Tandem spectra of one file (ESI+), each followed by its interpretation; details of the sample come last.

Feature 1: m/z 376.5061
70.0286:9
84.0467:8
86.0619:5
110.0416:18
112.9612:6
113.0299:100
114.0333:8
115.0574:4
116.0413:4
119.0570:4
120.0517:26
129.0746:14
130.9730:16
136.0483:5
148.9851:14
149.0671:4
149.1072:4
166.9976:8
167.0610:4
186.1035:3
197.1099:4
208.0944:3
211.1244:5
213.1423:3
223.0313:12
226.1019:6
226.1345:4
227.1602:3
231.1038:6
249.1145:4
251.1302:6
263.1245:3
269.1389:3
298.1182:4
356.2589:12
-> Likely inorganic or metal-containing ion. This scan alone may not settle the call. tR 250 s.

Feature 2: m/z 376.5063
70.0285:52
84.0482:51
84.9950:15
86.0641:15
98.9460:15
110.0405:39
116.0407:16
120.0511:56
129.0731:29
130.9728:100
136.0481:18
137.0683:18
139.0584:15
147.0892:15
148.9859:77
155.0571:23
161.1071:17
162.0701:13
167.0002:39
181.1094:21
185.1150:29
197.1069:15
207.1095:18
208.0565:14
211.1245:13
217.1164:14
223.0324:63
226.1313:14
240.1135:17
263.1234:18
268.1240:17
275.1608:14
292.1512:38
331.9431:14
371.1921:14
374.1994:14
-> Likely inorganic or metal-containing ion. This scan alone may not settle the call. tR 258 s.

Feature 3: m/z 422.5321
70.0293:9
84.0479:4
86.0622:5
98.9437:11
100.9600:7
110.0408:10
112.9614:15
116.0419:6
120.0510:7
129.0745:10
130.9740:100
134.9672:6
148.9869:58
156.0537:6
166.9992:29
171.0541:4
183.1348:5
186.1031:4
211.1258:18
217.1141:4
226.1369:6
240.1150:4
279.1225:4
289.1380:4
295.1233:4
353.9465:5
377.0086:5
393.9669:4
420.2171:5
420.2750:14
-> Likely inorganic or metal-containing ion. tR 261 s.

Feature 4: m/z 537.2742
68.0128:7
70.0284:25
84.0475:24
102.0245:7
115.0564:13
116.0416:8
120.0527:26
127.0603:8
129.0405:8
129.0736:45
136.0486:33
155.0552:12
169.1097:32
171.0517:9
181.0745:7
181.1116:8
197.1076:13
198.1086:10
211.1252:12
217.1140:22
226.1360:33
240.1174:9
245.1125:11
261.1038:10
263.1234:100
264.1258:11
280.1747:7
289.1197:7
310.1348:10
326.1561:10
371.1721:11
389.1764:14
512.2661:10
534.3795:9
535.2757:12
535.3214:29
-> Fragments with one fitting formula: 70.0284 C3H4NO+, 68.0128 C3H2NO+. Formula: undetermined. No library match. tR 264 s.

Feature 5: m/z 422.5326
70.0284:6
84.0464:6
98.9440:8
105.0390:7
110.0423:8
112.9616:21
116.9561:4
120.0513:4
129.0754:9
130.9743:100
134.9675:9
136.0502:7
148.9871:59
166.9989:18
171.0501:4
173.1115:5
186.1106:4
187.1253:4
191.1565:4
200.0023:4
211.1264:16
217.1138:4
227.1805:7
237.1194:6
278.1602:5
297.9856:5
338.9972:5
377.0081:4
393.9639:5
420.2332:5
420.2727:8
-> Likely inorganic or metal-containing ion. tR 266 s.

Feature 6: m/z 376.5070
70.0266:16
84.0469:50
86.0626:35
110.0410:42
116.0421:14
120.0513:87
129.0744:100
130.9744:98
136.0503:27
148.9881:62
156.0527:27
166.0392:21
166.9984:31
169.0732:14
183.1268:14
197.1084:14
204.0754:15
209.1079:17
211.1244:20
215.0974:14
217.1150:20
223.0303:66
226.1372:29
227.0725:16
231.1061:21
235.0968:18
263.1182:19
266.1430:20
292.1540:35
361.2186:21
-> Likely inorganic or metal-containing ion. This scan alone may not settle the call. tR 259 s.

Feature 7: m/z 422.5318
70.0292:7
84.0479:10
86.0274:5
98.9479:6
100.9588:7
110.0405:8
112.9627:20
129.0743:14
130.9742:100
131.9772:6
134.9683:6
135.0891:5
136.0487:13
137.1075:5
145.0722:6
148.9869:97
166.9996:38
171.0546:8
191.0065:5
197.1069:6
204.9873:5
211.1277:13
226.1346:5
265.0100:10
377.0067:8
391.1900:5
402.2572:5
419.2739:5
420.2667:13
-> Likely inorganic or metal-containing ion. tR 268 s.

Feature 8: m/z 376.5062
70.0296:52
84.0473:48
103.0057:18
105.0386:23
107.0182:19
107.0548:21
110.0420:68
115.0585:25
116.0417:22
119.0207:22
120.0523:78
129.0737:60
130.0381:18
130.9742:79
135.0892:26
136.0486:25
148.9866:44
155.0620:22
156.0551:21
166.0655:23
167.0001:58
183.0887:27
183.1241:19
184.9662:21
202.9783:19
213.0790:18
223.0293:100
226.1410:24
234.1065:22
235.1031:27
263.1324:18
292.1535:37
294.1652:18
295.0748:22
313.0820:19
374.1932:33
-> Likely inorganic or metal-containing ion. This scan alone may not settle the call. tR 256 s.

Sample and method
Organism: Staphylococcus sp.
Mass spectrometer: impact HD
Study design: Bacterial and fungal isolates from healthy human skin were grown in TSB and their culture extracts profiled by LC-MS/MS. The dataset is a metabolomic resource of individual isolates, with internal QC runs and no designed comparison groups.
Medium: TSB
Setting: human skin isolate
Material: culture extract of skin isolate
Extract: SPE HLB, 100% MeOH elution
Data set: Human Skin Microbiome Isolates
Keywords: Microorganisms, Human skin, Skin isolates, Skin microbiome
